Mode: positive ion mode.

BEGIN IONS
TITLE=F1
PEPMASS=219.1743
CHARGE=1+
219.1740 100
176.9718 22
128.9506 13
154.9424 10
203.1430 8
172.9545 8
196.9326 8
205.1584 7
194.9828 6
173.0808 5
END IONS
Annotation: Ion formula probably C15H23O+. tR 10.3 min.

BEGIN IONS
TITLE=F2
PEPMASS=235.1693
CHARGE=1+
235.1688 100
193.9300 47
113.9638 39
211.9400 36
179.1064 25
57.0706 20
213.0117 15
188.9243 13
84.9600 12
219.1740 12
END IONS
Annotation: Likely formula C15H22O2 ([M+H]+, ion C15H23O2+). tR 10.3 min.

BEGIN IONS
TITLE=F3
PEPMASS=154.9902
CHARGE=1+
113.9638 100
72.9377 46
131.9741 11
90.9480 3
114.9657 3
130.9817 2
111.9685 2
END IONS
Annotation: Reads as inorganic or metal-containing ion. tR 10.3 min.

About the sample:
Source: Nelumbo nucifera
MS platform: Q Exactive
Study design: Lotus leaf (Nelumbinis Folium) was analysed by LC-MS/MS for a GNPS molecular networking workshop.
Method: Q Exactive
Material: leaf
Title: Workshop molecular network
Accession: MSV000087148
